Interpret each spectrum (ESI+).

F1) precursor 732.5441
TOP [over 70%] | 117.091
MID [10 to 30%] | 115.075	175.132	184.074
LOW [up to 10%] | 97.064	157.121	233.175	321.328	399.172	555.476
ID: [M+NH4]+ of C36H74O13, probably PPG (12), CC(O)COC(C)COC(C)COC(C)COC(C)COC(C)COC(C)COC(C)COC(C)COC(C)COC(C)COC(C)CO. Likely class: Organooxygen compounds. tR 10.1 min.
Annotated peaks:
97.064: C6H9O+
115.075: C6H11O2+
117.091: C6H13O2+
175.132: C9H19O3+
184.074: C9H12O4+•
233.175: C12H25O4+
Candidates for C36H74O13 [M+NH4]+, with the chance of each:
PPG (12), CC(O)COC(C)COC(C)COC(C)COC(C)COC(C)COC(C)COC(C)COC(C)COC(C)COC(C)COC(C)CO, p=0.85
other, p=0.15

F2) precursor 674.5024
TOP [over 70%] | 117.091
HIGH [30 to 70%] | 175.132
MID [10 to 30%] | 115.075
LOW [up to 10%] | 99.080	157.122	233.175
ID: [M+NH4]+ of C33H68O12, probably PPG (11), CC(O)COC(C)COC(C)COC(C)COC(C)COC(C)COC(C)COC(C)COC(C)COC(C)COC(C)CO. Likely class: Organooxygen compounds. tR 9.2 min.
Annotated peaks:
99.080: C6H11O+
115.075: C6H11O2+
117.091: C6H13O2+
175.132: C9H19O3+
233.175: C12H25O4+
Candidates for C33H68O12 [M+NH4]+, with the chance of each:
PPG (11), CC(O)COC(C)COC(C)COC(C)COC(C)COC(C)COC(C)COC(C)COC(C)COC(C)COC(C)CO, p=0.71
other, p=0.29

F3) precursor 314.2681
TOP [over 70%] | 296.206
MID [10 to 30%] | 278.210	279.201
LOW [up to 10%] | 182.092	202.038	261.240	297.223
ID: Best ion formula, uncertain: C18H36NO3+. A better scan would help confirm this. Some main peaks are unassigned, so the spectrum may be mixed. tR 8.2 min.

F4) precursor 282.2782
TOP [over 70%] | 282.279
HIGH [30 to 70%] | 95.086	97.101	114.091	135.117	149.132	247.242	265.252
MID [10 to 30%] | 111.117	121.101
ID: Tentatively the lipid FA 18:1 amide (C18H35NO, [M+H]+). tR 9.6 min.
Annotated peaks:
95.086: C7H11+ loss of C11H25NO
97.101: C7H13+ loss of C11H23NO
111.117: C8H15+ loss of C10H21NO
114.091: C6H12NO+ loss of C12H24
121.101: C9H13+ loss of C9H23NO
135.117: C10H15+ loss of C8H21NO
149.132: C11H17+ loss of C7H19NO
247.242: C18H31+ loss of H2O + NH3
265.252: C18H33O+ loss of NH3
282.279: C18H36NO+ (precursor)

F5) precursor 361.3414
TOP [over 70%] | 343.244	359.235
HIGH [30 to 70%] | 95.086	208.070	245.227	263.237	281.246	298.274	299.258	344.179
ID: Small ions: 95.086 C7H11+. tR 9.9 min.

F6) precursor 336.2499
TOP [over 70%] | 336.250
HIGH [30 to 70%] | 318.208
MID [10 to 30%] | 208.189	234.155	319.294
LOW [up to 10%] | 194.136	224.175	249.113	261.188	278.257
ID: Ion formula C18H35NNaO3+; adduct and structure open. This ion alone may not settle the call. tR 9.2 min.

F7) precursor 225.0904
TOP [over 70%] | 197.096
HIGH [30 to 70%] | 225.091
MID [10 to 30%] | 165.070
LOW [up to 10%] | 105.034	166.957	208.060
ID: Tentatively methyl 2-hydroxy-2,2-diphenylacetate, COC(=O)C(O)(c1ccccc1)c1ccccc1 (C15H14O3, [M+H-H2O]+). tR 8.5 min.
Annotated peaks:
105.034: C7H5O+ loss of C8H8O
165.070: C13H9+ loss of C2H4O2
197.096: C14H13O+ loss of CO
225.091: C15H13O2+ (precursor)
Candidates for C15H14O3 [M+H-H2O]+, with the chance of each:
methyl 2-hydroxy-2,2-diphenylacetate, COC(=O)C(O)(c1ccccc1)c1ccccc1, p=0.69
other, p=0.31

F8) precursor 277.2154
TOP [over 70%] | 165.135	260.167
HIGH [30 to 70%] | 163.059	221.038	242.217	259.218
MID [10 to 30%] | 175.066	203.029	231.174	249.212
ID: Neutral losses: C2H6O to 231.174. tR 10.2 min.

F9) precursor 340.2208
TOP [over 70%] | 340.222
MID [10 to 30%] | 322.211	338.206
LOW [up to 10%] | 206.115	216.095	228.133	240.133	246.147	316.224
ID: Neutral losses: H2O to 322.211. Tentative formulas, best first: C17H30N3O4+ 0.80. If right, neutral C17H29N3O4, [M+H]+. Under C17H30N3O4+: peaks explained: 322.211 C17H28N3O3+, 240.133 C11H18N3O3+, 228.133 C10H18N3O3+. tR 10.3 min.

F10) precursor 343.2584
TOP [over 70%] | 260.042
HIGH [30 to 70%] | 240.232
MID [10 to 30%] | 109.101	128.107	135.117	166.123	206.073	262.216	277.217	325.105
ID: Small ions: 166.123 C10H16NO+, 135.117 C10H15+, 128.107 C7H14NO+, 109.101 C8H13+. tR 9.1 min.

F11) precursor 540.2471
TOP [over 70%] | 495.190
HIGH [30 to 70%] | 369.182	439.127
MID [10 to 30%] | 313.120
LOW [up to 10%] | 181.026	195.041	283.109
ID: Neutral losses: C2H7N to 495.190. Tentative formulas, best first: C28H40NNaO6P+ 0.08. tR 9.1 min.

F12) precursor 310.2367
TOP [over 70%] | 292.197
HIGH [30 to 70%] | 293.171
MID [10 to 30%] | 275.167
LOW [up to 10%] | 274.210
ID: Best ion formula, uncertain: C18H32NO3+. This ion alone may not settle the call. Some main peaks are unassigned, so the spectrum may be mixed. tR 8.1 min.

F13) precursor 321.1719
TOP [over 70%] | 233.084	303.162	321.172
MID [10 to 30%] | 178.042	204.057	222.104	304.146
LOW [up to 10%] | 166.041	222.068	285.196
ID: C18H26ClN2O+; most likely C18H25ClN2O as [M+H]+. No structure assigned. tR 9.5 min.
Annotated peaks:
166.041: C9H9ClN+ loss of C9H17NO
178.042: C10H9ClN+ loss of C8H17NO
204.057: C12H11ClN+ loss of C6H15NO
222.068: C12H13ClNO+ loss of C6H13N
222.104: C13H17ClN+ loss of C5H9NO
233.084: C13H14ClN2+ loss of C5H12O
285.196: C18H25N2O+ loss of HCl
303.162: C18H24ClN2+ loss of H2O
304.146: C18H23ClNO+ loss of NH3
321.172: C18H26ClN2O+ (precursor)

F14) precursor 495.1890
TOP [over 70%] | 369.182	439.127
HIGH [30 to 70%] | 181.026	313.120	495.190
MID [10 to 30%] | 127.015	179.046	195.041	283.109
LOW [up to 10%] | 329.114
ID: Neutral losses: C4H8 to 439.127. Tentative formulas, best first: C21H37O9P2+ 0.78. If right, neutral C21H36O9P2, [M+H]+. Under C21H37O9P2+: assigned ions: 439.127 C17H29O9P2+, 369.182 C19H30O5P+, 329.114 C15H22O6P+, 313.120 C15H22O5P+, 283.109 C14H20O4P+, 195.041 C6H12O5P+, 181.026 C5H10O5P+, 179.046 C6H12O4P+, 127.015 C2H8O4P+. tR 9.0 min.

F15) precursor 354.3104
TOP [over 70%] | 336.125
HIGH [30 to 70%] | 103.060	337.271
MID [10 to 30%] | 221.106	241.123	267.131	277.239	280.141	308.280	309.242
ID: Likely siloxane background ion. A better scan would help confirm this. tR 8.8 min.

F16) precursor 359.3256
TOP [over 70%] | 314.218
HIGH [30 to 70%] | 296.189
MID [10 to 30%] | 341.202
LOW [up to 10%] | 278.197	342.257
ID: Best ion formula, uncertain: C20H43N2O3+. A better scan would help confirm this. Some main peaks are unassigned, so the spectrum may be mixed. tR 9.6 min.

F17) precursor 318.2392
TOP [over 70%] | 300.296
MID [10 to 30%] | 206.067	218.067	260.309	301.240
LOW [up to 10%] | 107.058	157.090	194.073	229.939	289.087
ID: Ion formula C18H33NNaO2+; adduct and structure open. This ion alone may not settle the call. tR 10.3 min.

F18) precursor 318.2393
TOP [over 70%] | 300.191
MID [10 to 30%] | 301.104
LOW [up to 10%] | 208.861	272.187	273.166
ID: Ion formula C18H33NNaO2+; adduct and structure open. This ion alone may not settle the call. Some main peaks are unassigned, so the spectrum may be mixed. tR 9.3 min.

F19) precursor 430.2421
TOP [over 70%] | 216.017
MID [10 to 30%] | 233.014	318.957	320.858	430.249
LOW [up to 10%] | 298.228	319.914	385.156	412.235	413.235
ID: Ion formula C21H36NO8+; adduct and structure open. A better scan would help confirm this. Some main peaks are unassigned, so the spectrum may be mixed. tR 8.3 min.

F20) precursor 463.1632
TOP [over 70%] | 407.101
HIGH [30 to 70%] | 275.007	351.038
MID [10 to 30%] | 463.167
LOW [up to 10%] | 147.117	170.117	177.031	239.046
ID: Neutral losses: C4H8 to 407.101. Small ions: 147.117 C11H15+. Tentative formulas, best first: C29H23N2O4+ 0.63. If right, neutral C29H22N2O4, [M+H]+. tR 9.0 min.

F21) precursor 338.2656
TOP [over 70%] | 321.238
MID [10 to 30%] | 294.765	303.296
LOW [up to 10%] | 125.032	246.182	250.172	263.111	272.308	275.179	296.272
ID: Best ion formula, uncertain: C18H37NNaO3+. This ion alone may not settle the call. tR 8.7 min.

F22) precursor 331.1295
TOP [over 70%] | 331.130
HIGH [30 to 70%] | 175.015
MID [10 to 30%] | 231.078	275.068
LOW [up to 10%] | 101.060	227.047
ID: Best ion formula, uncertain: C15H24O6P+. tR 8.9 min.
Annotated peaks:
101.060: C5H9O2+
175.015: C6H8O4P+ loss of C9H16O2
227.047: C10H12O4P+ loss of C5H12O2
231.078: C10H16O4P+ loss of C5H8O2
275.068: C11H16O6P+ loss of C4H8
331.130: C15H24O6P+ (precursor)
Candidates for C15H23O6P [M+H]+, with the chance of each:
CCCCOP(=O)(OCC1(CO)COC1)Oc1ccccc1 (in silico), p=0.15
other, p=0.85

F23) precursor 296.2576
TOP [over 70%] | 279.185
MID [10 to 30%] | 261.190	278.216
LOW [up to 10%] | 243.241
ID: Best ion formula, uncertain: C18H34NO2+. This ion alone may not settle the call. Some main peaks are unassigned, so the spectrum may be mixed. tR 8.5 min.

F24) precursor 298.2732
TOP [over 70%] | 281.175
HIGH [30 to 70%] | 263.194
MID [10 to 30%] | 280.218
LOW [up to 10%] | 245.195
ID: Best ion formula, uncertain: C18H36NO2+. A better scan would help confirm this. Some main peaks are unassigned, so the spectrum may be mixed. tR 9.9 min.

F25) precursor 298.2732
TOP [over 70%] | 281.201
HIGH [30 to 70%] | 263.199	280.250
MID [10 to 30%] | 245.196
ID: Best ion formula, uncertain: C18H36NO2+. A better scan would help confirm this. Some main peaks are unassigned, so the spectrum may be mixed. tR 8.8 min.

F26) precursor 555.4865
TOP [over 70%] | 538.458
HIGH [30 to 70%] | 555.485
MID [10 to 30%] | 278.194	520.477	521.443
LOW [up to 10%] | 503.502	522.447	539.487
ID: Best ion formula, uncertain: C36H63N2O2+. A better scan would help confirm this. tR 10.1 min.

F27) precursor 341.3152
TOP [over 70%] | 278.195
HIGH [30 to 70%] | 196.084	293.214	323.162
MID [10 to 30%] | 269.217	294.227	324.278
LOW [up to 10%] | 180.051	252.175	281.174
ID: Best ion formula, uncertain: C20H41N2O2+. A better scan would help confirm this. Some main peaks are unassigned, so the spectrum may be mixed. tR 9.8 min.

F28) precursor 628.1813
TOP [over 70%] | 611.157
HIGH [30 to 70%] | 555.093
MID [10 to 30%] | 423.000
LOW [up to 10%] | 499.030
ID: Neutral losses: NH3 to 611.157. Tentative formulas, best first: C22H34N3O18+ 0.72; C34H30NO11+ 0.16. Under C22H34N3O18+: assigned ions: 611.157 C22H31N2O18+, 555.093 C18H23N2O18+, 499.030 C14H15N2O18+, 423.000 C8H11N2O18+. tR 8.6 min.

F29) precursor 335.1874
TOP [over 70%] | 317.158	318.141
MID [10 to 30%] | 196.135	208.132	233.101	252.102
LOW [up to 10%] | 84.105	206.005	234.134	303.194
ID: Ion formula C19H28ClN2O+; adduct and structure open. A better scan would help confirm this. Some main peaks are unassigned, so the spectrum may be mixed. tR 9.5 min.

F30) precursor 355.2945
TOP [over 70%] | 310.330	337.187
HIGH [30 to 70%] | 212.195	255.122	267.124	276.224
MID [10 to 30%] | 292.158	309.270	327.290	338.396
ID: Best ion formula, uncertain: C20H39N2O3+. A better scan would help confirm this. Some main peaks are unassigned, so the spectrum may be mixed. tR 8.3 min.

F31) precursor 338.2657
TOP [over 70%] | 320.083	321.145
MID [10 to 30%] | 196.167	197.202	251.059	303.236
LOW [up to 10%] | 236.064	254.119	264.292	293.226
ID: Best ion formula, uncertain: C18H37NNaO3+. This ion alone may not settle the call. tR 9.7 min.

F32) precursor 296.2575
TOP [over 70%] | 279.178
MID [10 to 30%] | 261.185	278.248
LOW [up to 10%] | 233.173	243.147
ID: Best ion formula, uncertain: C18H34NO2+. This ion alone may not settle the call. Some main peaks are unassigned, so the spectrum may be mixed. tR 9.6 min.

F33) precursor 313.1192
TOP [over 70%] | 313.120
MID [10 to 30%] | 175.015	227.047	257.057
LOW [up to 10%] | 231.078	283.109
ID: Neutral losses: C4H8 to 257.057. Tentative formulas, best first: C15H22O5P+ 0.47. tR 10.0 min.

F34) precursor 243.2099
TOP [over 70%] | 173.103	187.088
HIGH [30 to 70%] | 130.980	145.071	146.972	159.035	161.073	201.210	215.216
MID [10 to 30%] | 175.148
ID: Ion formula C18H27+; adduct and structure open. A better scan would help confirm this. Some main peaks are unassigned, so the spectrum may be mixed. tR 9.3 min.

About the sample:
Source: Mus musculus
Mass spectrometer: LTQ Orbitrap Velos
Study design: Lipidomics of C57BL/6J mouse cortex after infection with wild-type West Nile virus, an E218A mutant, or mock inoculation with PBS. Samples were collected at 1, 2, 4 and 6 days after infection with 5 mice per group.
Strain: C57BL/6J
Material: brain cortex
Extract: MPLEx chloroform/methanol, lipid phase
Time: 4 days
Treatment: mock (PBS)
Method: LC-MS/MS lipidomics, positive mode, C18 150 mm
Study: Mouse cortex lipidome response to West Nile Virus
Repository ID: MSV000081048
